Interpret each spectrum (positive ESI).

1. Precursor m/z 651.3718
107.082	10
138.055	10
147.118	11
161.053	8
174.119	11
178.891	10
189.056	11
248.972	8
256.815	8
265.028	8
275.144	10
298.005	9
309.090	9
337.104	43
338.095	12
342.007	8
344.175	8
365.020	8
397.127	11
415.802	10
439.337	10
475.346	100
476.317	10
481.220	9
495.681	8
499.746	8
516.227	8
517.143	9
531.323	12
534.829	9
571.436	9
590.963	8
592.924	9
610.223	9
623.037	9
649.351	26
Tentative composition C33H56NaO11+. A better scan would help confirm this. Retention 4.3 min.
Peak formulas, by exact mass: 475.346 = C29H47O5+; 189.056 = C11H9O3+; 147.118 = C11H15+

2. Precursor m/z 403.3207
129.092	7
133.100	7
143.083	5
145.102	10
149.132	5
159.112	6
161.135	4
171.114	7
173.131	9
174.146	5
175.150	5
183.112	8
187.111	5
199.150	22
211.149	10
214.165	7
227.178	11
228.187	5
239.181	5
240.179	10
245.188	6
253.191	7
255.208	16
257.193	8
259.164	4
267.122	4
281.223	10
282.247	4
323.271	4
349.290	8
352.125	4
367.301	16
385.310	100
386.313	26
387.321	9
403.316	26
[M+H-2H2O]+ of C26H46O5; a weak lead is CC(CCC(O)CCO)C1CCC2C3C(O)CC4CC(O)CCC4(C)C3CC(O)C12C or something close to it. Class: Steroids and steroid derivatives. Retention 4.4 min.
Peak formulas, by exact mass: 403.316 = C26H43O3+ precursor; 385.310 = C26H41O2+; 367.301 = C26H39O+; 349.290 = C26H37+; 323.271 = C24H35+; 245.188 = C17H25O+; 227.178 = C17H23+; 211.149 = C16H19+; 199.150 = C15H19+; 187.111 = C13H15O+; 173.131 = C13H17+; 149.132 = C11H17+; 145.102 = C11H13+; 133.100 = C10H13+; 129.092 = C7H13O2+

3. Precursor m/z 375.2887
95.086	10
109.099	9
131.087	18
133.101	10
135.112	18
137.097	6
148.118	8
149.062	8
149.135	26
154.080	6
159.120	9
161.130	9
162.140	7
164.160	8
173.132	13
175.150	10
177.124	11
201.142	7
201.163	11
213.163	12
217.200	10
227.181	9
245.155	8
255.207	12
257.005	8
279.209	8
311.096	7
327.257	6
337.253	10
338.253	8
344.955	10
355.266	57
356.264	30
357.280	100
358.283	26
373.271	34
Composition C24H39O3+; not identified further. Retention 4.4 min.

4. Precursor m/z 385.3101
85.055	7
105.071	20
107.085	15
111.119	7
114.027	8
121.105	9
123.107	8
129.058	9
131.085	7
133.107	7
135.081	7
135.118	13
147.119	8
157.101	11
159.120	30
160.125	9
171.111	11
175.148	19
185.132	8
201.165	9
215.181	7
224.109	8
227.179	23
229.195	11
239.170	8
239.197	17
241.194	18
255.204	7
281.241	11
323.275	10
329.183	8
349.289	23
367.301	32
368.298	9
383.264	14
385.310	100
Tentative composition C26H41O2+. Retention 4.4 min.

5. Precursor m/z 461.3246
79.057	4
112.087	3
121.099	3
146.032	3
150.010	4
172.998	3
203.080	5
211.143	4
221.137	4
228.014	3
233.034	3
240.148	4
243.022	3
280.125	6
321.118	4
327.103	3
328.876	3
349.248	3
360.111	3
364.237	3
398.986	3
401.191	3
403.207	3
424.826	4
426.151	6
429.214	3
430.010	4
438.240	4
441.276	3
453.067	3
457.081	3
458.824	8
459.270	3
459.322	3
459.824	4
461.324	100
Tentative composition C28H45O5+. A better scan would help confirm this. Retention 4.4 min.

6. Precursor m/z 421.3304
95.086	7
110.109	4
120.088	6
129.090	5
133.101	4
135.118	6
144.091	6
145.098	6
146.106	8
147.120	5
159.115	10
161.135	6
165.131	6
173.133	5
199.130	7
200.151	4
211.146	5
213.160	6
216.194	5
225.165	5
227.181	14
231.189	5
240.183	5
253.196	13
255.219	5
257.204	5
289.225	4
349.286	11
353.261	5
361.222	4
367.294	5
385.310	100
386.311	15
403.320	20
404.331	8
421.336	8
Composition C26H45O4+; not identified further. A better scan would help confirm this. Retention 4.4 min.
Chance of each structure for C26H44O4 [M+H]+: Obeticholic acid, CCC1C(O)C2C3CCC(C(C)CCC(=O)O)C3(C)CCC2C2(C)CCC(O)CC12 0.30; COC(=O)CCC(C)C1CCC2C3C(CCC12C)C1(C)CCC(O)CC1CC3(C)O 0.17; CCC1(O)CC2CC(O)CCC2(C)C2CCC3(C)C(C(C)CCC(=O)O)CCC3C21 0.10; not listed 0.43
Peak formulas, by exact mass: 421.336 = C26H45O4+ precursor; 403.320 = C26H43O3+; 385.310 = C26H41O2+; 349.286 = C26H37+; 227.181 = C17H23+; 225.165 = C17H21+; 173.133 = C13H17+; 135.118 = C10H15+; 133.101 = C10H13+; 129.090 = C7H13O2+; 95.086 = C7H11+

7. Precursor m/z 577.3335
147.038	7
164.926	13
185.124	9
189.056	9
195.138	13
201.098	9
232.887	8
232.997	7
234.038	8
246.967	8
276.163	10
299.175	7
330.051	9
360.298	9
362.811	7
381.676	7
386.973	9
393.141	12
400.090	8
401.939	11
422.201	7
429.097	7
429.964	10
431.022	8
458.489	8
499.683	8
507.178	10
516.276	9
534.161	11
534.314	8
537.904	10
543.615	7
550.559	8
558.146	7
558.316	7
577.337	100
Tentative composition C30H50NaO9+. Another ion of the same compound would help confirm this. Retention 4.5 min.

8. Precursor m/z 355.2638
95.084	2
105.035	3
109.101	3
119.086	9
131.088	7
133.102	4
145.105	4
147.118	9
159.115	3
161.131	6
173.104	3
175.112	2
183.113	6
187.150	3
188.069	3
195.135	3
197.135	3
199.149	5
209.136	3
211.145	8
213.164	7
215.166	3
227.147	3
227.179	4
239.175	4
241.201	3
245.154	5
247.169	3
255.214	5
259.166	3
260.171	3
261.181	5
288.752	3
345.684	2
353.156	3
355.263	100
Tentative composition C24H35O2+. May be an in-source fragment. Retention 4.5 min.

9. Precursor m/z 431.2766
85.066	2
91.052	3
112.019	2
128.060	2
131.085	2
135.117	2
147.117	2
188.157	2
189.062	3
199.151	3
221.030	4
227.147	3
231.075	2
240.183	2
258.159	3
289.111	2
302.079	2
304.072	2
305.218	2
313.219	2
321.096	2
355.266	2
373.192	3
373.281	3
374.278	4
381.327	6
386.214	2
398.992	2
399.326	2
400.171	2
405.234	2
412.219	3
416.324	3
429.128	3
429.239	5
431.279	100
Composition C24H40NaO5+; not identified further. A better scan would help confirm this. Retention 4.5 min.

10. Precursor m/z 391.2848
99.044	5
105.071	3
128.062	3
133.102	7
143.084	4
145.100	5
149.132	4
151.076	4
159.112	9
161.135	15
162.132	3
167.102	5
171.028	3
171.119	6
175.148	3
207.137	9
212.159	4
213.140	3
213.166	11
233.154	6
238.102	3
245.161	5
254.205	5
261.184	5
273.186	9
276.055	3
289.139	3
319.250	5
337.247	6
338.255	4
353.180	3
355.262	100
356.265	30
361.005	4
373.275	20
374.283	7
[M+H-H2O]+ of C24H40O5; probably cholic acid, CC(CCC(=O)O)C1CCC2C3C(O)CC4CC(O)CCC4(C)C3CC(O)C12C or a near isomer. Class: Steroids and steroid derivatives. Retention 4.5 min.
Chance of each structure: cholic acid, CC(CCC(=O)O)C1CCC2C3C(O)CC4CC(O)CCC4(C)C3CC(O)C12C as [M+H-H2O]+ 0.17; CC(CCC(=O)O)C1CCC2C3CCC4CC(O)CCC4(C)C34OC4CC12C as [M+H]+ 0.04; 3beta-Hydroxy-11-oxo-5beta-cholan-24-oic Acid, CC(CCC(=O)O)C1CCC2C3CCC4CC(O)CCC4(C)C3C(=O)CC12C as [M+H]+ 0.04; CC(CCC(=O)O)C1CCC2C3C(O)CC4CC(O)CCC4(C)C3C(O)CC12C as [M+H-H2O]+ 0.04; 3alpha,12alpha,15alpha-Trihydroxy-5beta-cholan-24-oic Acid, CC(CCC(=O)O)C1CC(O)C2C3CCC4CC(O)CCC4(C)C3CC(O)C12C as [M+H-H2O]+ 0.04; not listed 0.67
Peak formulas, by exact mass: 373.275 = C24H37O3+; 355.262 = C24H35O2+; 273.186 = C18H25O2+; 261.184 = C17H25O2+; 233.154 = C15H21O2+; 213.166 = C16H21+; 207.137 = C13H19O2+; 151.076 = C9H11O2+; 149.132 = C11H17+; 145.100 = C11H13+; 133.102 = C10H13+; 99.044 = C5H7O2+

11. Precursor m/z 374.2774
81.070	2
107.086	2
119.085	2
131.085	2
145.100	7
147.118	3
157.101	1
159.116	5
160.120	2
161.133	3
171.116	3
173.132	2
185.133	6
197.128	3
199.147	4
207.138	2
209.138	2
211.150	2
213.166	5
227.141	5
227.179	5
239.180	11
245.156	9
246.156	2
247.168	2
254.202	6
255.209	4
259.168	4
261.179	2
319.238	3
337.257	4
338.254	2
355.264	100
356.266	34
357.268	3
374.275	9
Candidate ion formulas, none certain: C22H36N3O2+, score 0.68. If right, neutral C22H35N3O2, [M+H]+. If C22H36N3O2+: fragments: 259.168 C17H23O2+, 245.156 C16H21O2+, 239.180 C18H23+, 227.179 C17H23+, 213.166 C16H21+, 185.133 C14H17+, 159.116 C12H15+, 145.100 C11H13+. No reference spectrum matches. Retention 4.5 min.

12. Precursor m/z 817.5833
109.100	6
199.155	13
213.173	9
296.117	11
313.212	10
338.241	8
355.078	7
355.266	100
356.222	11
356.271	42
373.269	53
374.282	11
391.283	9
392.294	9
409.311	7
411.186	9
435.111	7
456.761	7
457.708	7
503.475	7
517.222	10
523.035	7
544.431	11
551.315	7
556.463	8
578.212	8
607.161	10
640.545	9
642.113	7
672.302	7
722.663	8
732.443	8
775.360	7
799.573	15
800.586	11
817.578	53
Tentative composition C48H81O10+. Retention 4.6 min.
Peak formulas, by exact mass: 817.578 = C48H81O10+ precursor; 799.573 = C48H79O9+; 551.315 = C30H47O9+; 409.311 = C28H41O2+; 391.283 = C24H39O4+; 355.266 = C24H35O2+; 109.100 = C8H13+

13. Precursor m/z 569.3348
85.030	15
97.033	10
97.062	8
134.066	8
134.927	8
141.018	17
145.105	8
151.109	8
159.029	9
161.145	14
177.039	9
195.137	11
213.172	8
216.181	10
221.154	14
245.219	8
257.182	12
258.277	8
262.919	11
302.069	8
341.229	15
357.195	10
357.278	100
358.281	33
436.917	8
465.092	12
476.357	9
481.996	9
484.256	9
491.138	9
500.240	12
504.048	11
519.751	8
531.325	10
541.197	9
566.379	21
Tentative composition C30H49O10+. A better scan would help confirm this. Retention 4.6 min.
Peak formulas, by exact mass: 357.278 = C24H37O2+; 357.195 = C18H29O7+; 341.229 = C19H33O5+; 221.154 = C14H21O2+; 195.137 = C12H19O2+; 177.039 = C6H9O6+; 159.029 = C6H7O5+; 141.018 = C6H5O4+

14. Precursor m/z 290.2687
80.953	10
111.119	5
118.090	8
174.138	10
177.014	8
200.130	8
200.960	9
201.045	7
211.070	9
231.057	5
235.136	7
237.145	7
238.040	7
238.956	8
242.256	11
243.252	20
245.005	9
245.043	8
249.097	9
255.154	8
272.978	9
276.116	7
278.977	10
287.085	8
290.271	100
Tentative composition C16H36NO3+. A better scan would help confirm this. Retention 4.7 min.

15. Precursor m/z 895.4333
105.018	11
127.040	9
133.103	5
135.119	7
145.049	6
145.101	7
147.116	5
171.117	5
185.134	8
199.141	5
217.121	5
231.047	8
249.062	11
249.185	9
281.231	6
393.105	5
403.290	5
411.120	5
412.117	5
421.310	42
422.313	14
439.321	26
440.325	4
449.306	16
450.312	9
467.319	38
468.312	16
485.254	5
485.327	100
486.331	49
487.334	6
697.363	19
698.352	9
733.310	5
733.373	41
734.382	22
Tentative composition C45H67O18+. Retention 4.8 min.
Peak formulas, by exact mass: 733.373 = C39H57O13+; 733.310 = C37H49O15+; 439.321 = C29H43O3+; 421.310 = C29H41O2+; 393.105 = C15H21O12+; 249.185 = C16H25O2+; 249.062 = C9H13O8+; 217.121 = C14H17O2+; 185.134 = C14H17+; 171.117 = C13H15+; 147.116 = C11H15+; 145.101 = C11H13+; 145.049 = C6H9O4+; 127.040 = C6H7O3+; 105.018 = C3H5O4+

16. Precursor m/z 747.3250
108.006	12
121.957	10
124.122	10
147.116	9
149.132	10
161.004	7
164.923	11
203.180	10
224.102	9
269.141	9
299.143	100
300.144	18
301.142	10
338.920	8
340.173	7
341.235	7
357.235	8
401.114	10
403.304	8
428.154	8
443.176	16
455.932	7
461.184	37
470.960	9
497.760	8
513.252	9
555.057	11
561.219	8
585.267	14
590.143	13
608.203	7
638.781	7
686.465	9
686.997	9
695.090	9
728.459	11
Tentative composition C39H47N4O11+. A better scan would help confirm this. Retention 4.8 min.
Chance of each structure for C39H46N4O11 [M+H]+: C=CC1=C(C)C(=Cc2[nH]c(Cc3[nH]c(C=C4NC(=O)C(C)=C4C=C)c(C)c3CCC(=O)OCC3OC(O)C(O)C(O)C3O)c(CCC(=O)O)c2C)NC1=O 0.25; C=CC1=C(C)C(=Cc2[nH]c(Cc3[nH]c(C=C4NC(=O)C(C)=C4C=C)c(C)c3CCC(=O)O)c(CCC(=O)OC3OC(CO)C(O)C(O)C3O)c2C)NC1=O 0.13; not listed 0.62
Peak formulas, by exact mass: 590.143 = C29H24N3O11+; 443.176 = C18H27N4O9+; 428.154 = C19H26NO10+; 224.102 = C10H14N3O3+; 203.180 = C15H23+; 149.132 = C11H17+; 147.116 = C11H15+

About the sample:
Source: Homo sapiens
MS platform: impact
Preparation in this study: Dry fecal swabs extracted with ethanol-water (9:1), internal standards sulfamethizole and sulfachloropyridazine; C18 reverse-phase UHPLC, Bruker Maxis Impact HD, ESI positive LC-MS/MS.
Clinical group: healthy
Extract: ethanol-water (9:1)
Time: day 0
Material: feces
Method: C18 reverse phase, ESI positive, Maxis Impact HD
Dataset: Malawi Legume Study
Repository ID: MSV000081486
